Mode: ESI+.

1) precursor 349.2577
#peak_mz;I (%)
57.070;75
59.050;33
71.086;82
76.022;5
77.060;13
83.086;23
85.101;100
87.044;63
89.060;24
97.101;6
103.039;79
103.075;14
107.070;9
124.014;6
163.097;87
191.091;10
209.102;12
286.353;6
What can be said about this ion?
Likely magnesium adduct ion: MgC18H35N3O2+. (p = 0.54). Retention 357 s.

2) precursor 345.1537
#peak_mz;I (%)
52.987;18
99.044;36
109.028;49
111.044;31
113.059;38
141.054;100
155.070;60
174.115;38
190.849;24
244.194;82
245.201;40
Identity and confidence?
Ion formula C16H25O8+; adduct and structure open. A better scan would help confirm this. (p = 0.91). Retention 288 s.
Peaks: 99.044 = C5H7O2+; 109.028 = C6H5O2+; 111.044 = C6H7O2+; 113.059 = C6H9O2+; 141.054 = C7H9O3+; 155.070 = C8H11O3+

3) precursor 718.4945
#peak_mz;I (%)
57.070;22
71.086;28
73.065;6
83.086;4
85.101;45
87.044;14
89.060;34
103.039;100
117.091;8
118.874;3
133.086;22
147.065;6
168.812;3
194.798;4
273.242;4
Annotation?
[M+NH4]+ of C34H68O14; probably CCCCCCCCCCOCCOCCOCCOCCOCCOCCOCCOCCOCCOCCOCCOCC(=O)O or a near isomer. Likely class: Carboxylic acids and derivatives. (p = 0.71). Retention 362 s.
Peaks: 57.070 = C4H9+; 71.086 = C5H11+; 73.065 = C4H9O+; 83.086 = C6H11+; 85.101 = C6H13+; 87.044 = C4H7O2+; 89.060 = C4H9O2+; 103.039 = C4H7O3+; 117.091 = C6H13O2+; 133.086 = C6H13O3+; 147.065 = C6H11O4+; 273.242 = C16H33O3+
Ranked candidates for C34H68O14 [M+NH4]+: 71% CCCCCCCCCCOCCOCCOCCOCCOCCOCCOCCOCCOCCOCCOCCOCC(=O)O; 29% other

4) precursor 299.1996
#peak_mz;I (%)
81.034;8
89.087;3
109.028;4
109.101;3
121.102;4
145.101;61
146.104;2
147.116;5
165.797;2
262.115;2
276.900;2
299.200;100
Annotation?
Tentative composition C20H27O2+. (p = 0.81). Retention 313 s.
Peaks: 81.034 = C5H5O+; 109.028 = C6H5O2+; 109.101 = C8H13+; 121.102 = C9H13+; 145.101 = C11H13+; 147.116 = C11H15+; 299.200 = precursor
Ranked candidates: 26% CC(C)(O)c1ccc2c(c1)CCC1C(C)(C(=O)O)CCCC21C as [M+H-H2O]+; 4% C=CCc1ccc2c(c1)CCC1C(C)(C(=O)O)CCCC21C as [M+H]+; 4% C=C(C)c1ccc2c(c1)CCC1C(C)(C(=O)O)CCCC21C as [M+H]+; 66% other

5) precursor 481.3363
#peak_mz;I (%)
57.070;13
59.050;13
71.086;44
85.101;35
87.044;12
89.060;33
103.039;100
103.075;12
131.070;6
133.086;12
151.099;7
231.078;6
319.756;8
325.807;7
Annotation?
Likely formula C24H48O9 ([M+H]+, ion C24H49O9+). Likely class: Carboxylic acids and derivatives. (p = 0.86). Retention 364 s.
Peaks: 57.070 = C4H9+; 59.050 = C3H7O+; 71.086 = C5H11+; 85.101 = C6H13+; 87.044 = C4H7O2+; 89.060 = C4H9O2+; 103.039 = C4H7O3+; 103.075 = C5H11O2+; 131.070 = C6H11O3+; 133.086 = C6H13O3+
Ranked candidates for C24H48O9 [M+H]+: 16% CCCCCCCCCCOCCOCCOCCOCCOCCOCCOCC(=O)O; 84% other

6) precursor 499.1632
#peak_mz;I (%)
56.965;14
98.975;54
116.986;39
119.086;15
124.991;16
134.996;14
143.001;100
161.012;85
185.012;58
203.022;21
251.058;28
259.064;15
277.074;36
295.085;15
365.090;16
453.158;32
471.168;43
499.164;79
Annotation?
Losses from the precursor: CO to 471.168, CH2O2 to 453.158. Small ions: 119.086 C9H11+. Ranked ion formulas (unconfirmed): C23H33O8P2+, score 0.41; C24H27N4O6S+, score 0.19. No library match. Retention 329 s.

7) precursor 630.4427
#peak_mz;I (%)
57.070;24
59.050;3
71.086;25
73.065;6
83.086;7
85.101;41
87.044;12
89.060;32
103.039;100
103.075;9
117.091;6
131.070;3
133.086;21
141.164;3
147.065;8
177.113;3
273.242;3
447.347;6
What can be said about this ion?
[M+NH4]+ of C30H60O12; a weak lead is CCCCCCCCCCOCCOCCOCCOCCOCCOCCOCCOCCOCCOCC(=O)O or something close to it. Likely class: Carboxylic acids and derivatives. (p = 0.70). Retention 360 s.
Peaks: 57.070 = C4H9+; 71.086 = C5H11+; 73.065 = C4H9O+; 83.086 = C6H11+; 85.101 = C6H13+; 87.044 = C4H7O2+; 89.060 = C4H9O2+; 103.039 = C4H7O3+; 103.075 = C5H11O2+; 117.091 = C6H13O2+; 133.086 = C6H13O3+; 147.065 = C6H11O4+
Ranked candidates for C30H60O12 [M+NH4]+: 70% CCCCCCCCCCOCCOCCOCCOCCOCCOCCOCCOCCOCCOCC(=O)O; 30% other

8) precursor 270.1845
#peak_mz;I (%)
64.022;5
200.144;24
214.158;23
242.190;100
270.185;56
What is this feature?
Likely formula C18H23NO ([M+H]+, ion C18H24NO+). (p = 0.81). Retention 399 s.
Peaks: 200.144 = C14H18N+ (C4H6O lost); 214.158 = C15H20N+ (C3H4O lost); 242.190 = C17H24N+ (CO lost); 270.185 = precursor

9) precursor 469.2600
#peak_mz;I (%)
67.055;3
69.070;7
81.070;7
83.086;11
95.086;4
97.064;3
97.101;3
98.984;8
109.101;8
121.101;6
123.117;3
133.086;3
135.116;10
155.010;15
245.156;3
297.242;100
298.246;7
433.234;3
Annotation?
Small ions: 135.116 C10H15+, 121.101 C9H13+, 109.101 C8H13+, 83.086 C6H11+, 81.070 C6H9+, 69.070 C5H9+. Formula: undetermined. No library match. Retention 340 s.

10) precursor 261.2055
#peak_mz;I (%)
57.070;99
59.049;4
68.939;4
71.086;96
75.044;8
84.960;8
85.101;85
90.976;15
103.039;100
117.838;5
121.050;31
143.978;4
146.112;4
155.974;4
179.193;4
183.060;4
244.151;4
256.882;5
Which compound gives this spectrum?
Tentative composition C14H29O4+. (p = 0.66). Retention 359 s.
Peaks: 57.070 = C4H9+; 59.049 = C3H7O+; 71.086 = C5H11+; 75.044 = C3H7O2+; 85.101 = C6H13+; 103.039 = C4H7O3+; 121.050 = C4H9O4+

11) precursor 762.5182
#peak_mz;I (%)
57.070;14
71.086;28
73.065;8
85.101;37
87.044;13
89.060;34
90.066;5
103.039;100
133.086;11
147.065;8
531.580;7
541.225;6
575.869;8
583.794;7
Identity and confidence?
[M+NH4]+ of C36H72O15; a weak lead is CCCCCCCCCCOCCOCCOCCOCCOCCOCCOCCOCCOCCOCCOCCOCCOCC(=O)O or something close to it. Likely class: Carboxylic acids and derivatives. (p = 0.62). Retention 362 s.
Peaks: 57.070 = C4H9+; 71.086 = C5H11+; 73.065 = C4H9O+; 85.101 = C6H13+; 87.044 = C4H7O2+; 89.060 = C4H9O2+; 103.039 = C4H7O3+; 133.086 = C6H13O3+; 147.065 = C6H11O4+
Ranked candidates for C36H72O15 [M+NH4]+: 62% CCCCCCCCCCOCCOCCOCCOCCOCCOCCOCCOCCOCCOCCOCCOCCOCC(=O)O; 38% other

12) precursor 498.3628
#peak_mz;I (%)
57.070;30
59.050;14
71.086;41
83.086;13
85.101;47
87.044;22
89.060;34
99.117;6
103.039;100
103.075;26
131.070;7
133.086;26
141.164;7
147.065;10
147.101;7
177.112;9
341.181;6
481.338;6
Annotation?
[M+NH4]+ of C24H48O9; probably CCCCCCCCCCOCCOCCOCCOCCOCCOCCOCC(=O)O or a near isomer. Likely class: Carboxylic acids and derivatives. (p = 0.71). Retention 357 s.
Peaks: 57.070 = C4H9+; 59.050 = C3H7O+; 71.086 = C5H11+; 83.086 = C6H11+; 85.101 = C6H13+; 87.044 = C4H7O2+; 89.060 = C4H9O2+; 99.117 = C7H15+; 103.039 = C4H7O3+; 103.075 = C5H11O2+; 131.070 = C6H11O3+; 133.086 = C6H13O3+; 141.164 = C10H21+; 147.065 = C6H11O4+; 147.101 = C7H15O3+; 177.112 = C8H17O4+; 341.181 = C14H29O9+; 481.338 = C24H49O9+ (NH3 lost)
Ranked candidates for C24H48O9 [M+NH4]+: 71% CCCCCCCCCCOCCOCCOCCOCCOCCOCCOCC(=O)O; 29% other

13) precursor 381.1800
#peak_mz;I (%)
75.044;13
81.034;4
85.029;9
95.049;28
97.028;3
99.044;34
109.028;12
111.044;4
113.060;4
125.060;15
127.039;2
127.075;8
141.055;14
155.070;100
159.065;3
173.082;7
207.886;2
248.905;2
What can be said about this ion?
Small ions: 155.070 C8H11O3+, 141.055 C7H9O3+, 125.060 C7H9O2+, 109.028 C6H5O2+, 95.049 C6H7O+, 85.029 C4H5O2+, 75.044 C3H7O2+. Formula: undetermined. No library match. Retention 298 s.

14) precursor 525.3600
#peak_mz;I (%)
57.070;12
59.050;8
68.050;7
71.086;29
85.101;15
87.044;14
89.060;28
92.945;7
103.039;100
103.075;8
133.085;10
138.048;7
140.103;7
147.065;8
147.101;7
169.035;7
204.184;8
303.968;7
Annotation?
Small ions: 103.039 C4H7O3+, 89.060 C4H9O2+, 87.044 C4H7O2+, 85.101 C6H13+, 71.086 C5H11+, 68.050 C4H6N+, 59.050 C3H7O+, 57.070 C4H9+. Commonly read as 89.060 (polyethylene glycol unit), though other structures fit. Formula: undetermined. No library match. Retention 368 s.

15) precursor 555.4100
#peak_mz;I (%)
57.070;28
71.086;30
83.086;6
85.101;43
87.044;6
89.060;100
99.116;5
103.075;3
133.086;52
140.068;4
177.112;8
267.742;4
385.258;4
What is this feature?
[M+H]+ of C28H58O10; a weak lead is CCCCCCCCCCOCCOCCOCCOCCOCCOCCOCCOCCOCCO or something close to it. Likely class: Organooxygen compounds. (p = 0.53). Retention 360 s.
Peaks: 57.070 = C4H9+; 71.086 = C5H11+; 83.086 = C6H11+; 85.101 = C6H13+; 87.044 = C4H7O2+; 89.060 = C4H9O2+; 99.116 = C7H15+; 133.086 = C6H13O3+; 177.112 = C8H17O4+
Ranked candidates for C28H58O10 [M+H]+: 53% CCCCCCCCCCOCCOCCOCCOCCOCCOCCOCCOCCOCCO; 6% CC(C)CCCCCCCOCCOCCOCCOCCOCCOCCOCCOCCOCCO; 41% other

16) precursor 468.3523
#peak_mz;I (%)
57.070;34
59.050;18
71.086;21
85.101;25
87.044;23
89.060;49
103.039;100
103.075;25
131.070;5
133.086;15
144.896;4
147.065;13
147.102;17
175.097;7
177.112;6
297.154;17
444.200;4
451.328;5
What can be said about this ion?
[M+NH4]+ of C23H46O8; a weak lead is CCCCCCCCCCCOCCOCCOCCOCCOCCOCC(=O)O or something close to it. (p = 0.54). Retention 385 s.
Peaks: 57.070 = C4H9+; 59.050 = C3H7O+; 71.086 = C5H11+; 85.101 = C6H13+; 87.044 = C4H7O2+; 89.060 = C4H9O2+; 103.039 = C4H7O3+; 103.075 = C5H11O2+; 131.070 = C6H11O3+; 133.086 = C6H13O3+; 147.065 = C6H11O4+; 147.102 = C7H15O3+; 175.097 = C8H15O4+; 177.112 = C8H17O4+; 297.154 = C12H25O8+; 451.328 = C23H47O8+ (NH3 lost)
Ranked candidates for C23H46O8 [M+NH4]+: 54% CCCCCCCCCCCOCCOCCOCCOCCOCCOCC(=O)O; 46% other

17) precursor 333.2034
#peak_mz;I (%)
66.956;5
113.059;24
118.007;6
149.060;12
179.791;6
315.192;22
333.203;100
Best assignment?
Tentative composition C18H30NaO4+. (p = 0.73). Retention 288 s.
Peaks: 113.059 = C6H9O2+; 149.060 = C9H9O2+; 315.192 = C18H28NaO3+ (H2O lost); 333.203 = precursor

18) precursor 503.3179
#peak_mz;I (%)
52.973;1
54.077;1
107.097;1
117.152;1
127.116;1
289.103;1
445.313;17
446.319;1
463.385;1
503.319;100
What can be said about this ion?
[M+Na]+ of C24H48O9; a weak lead is CCCCCCCCCCOCCOCCOCCOCCOCCOCCOCC(=O)O or something close to it. This ion alone may not settle the call. (p = 0.61). Retention 361 s.

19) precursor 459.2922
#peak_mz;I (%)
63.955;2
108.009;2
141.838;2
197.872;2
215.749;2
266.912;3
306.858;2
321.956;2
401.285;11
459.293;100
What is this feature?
Tentative composition C22H44NaO8+. Retention 355 s.

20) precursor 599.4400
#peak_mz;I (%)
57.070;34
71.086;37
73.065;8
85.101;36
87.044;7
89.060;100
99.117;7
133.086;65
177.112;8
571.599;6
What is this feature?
Small ions: 133.086 C6H13O3+, 99.117 C7H15+, 89.060 C4H9O2+, 87.044 C4H7O2+, 85.101 C6H13+, 73.065 C4H9O+, 71.086 C5H11+, 57.070 C4H9+. Commonly read as 133.086 (polyethylene glycol unit), 89.060 (polyethylene glycol unit), though other structures fit. Formula: undetermined. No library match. Retention 361 s.

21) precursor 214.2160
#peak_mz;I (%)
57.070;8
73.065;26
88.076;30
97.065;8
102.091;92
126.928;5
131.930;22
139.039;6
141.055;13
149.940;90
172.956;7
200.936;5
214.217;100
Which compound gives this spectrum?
Likely formula C13H27NO ([M+H]+, ion C13H28NO+). (p = 0.79). Retention 349 s.
Peaks: 57.070 = C4H9+; 73.065 = C4H9O+; 88.076 = C4H10NO+; 97.065 = C6H9O+; 102.091 = C5H12NO+; 214.217 = precursor
Ranked candidates for C13H27NO [M+H]+: 17% Tridecanamide, CCCCCCCCCCCCC(N)=O; 4% N-methyldodecanamide, CCCCCCCCCCCC(=O)NC; 3% N-(7-methyloctyl)butanamide, CCCC(=O)NCCCCCCC(C)C; 76% other

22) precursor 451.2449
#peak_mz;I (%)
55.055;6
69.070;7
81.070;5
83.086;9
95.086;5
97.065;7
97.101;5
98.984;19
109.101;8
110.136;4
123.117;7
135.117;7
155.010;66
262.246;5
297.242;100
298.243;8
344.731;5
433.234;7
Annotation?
A weak lead: LPG 15:1, C21H41O9P, [M+H-H2O]+. (p = 0.66). Retention 341 s.
Peaks: 55.055 = C4H7+; 69.070 = C5H9+; 81.070 = C6H9+; 83.086 = C6H11+; 95.086 = C7H11+; 97.065 = C6H9O+; 97.101 = C7H13+; 98.984 = H4O4P+; 109.101 = C8H13+; 123.117 = C9H15+; 135.117 = C10H15+; 155.010 = C3H8O5P+; 297.242 = C18H33O3+; 433.234 = C21H38O7P+ (H2O lost)

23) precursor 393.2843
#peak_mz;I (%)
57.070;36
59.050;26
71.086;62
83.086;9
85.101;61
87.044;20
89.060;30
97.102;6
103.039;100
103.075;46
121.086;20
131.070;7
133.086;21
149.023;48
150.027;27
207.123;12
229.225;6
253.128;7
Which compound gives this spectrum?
[M+H]+ of C20H40O7; a weak lead is 2-[2-[2-[2-(2-decoxyethoxy)ethoxy]ethoxy]ethoxy]acetic acid, CCCCCCCCCCOCCOCCOCCOCCOCC(=O)O or something close to it. (p = 0.65). Retention 357 s.
Peaks: 57.070 = C4H9+; 59.050 = C3H7O+; 71.086 = C5H11+; 83.086 = C6H11+; 85.101 = C6H13+; 87.044 = C4H7O2+; 89.060 = C4H9O2+; 97.102 = C7H13+; 103.039 = C4H7O3+; 103.075 = C5H11O2+; 121.086 = C5H13O3+; 131.070 = C6H11O3+; 133.086 = C6H13O3+; 207.123 = C9H19O5+; 253.128 = C10H21O7+
Ranked candidates for C20H40O7 [M+H]+: 65% 2-[2-[2-[2-(2-decoxyethoxy)ethoxy]ethoxy]ethoxy]acetic acid, CCCCCCCCCCOCCOCCOCCOCCOCC(=O)O; 35% other

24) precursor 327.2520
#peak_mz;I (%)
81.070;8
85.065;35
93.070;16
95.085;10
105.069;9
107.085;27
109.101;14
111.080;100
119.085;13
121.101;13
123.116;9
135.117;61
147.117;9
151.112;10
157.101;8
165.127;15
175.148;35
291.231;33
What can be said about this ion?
Likely formula C19H34O4 ([M+H]+, ion C19H35O4+). (p = 0.75). Retention 291 s.
Peaks: 81.070 = C6H9+; 85.065 = C5H9O+; 93.070 = C7H9+; 95.085 = C7H11+; 105.069 = C8H9+; 107.085 = C8H11+; 109.101 = C8H13+; 111.080 = C7H11O+; 119.085 = C9H11+; 121.101 = C9H13+; 123.116 = C9H15+; 135.117 = C10H15+; 147.117 = C11H15+; 151.112 = C10H15O+; 157.101 = C12H13+; 165.127 = C11H17O+; 175.148 = C13H19+; 291.231 = C19H31O2+ (2 H2O lost)

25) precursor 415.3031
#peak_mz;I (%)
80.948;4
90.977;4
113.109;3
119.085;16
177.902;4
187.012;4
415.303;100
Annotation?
Tentative composition C21H44NaO6+. This ion alone may not settle the call. Retention 380 s.

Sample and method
Source: Homo sapiens
MS platform: Q Exactive
Preparation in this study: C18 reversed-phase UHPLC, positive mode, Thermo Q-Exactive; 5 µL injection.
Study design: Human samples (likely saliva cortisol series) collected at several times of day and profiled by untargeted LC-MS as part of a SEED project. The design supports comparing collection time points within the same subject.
Time: 19:00
Method: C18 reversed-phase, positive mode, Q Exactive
Dataset: SEED - - part 1 Jan 2018
Keywords: SEED, Human
Repository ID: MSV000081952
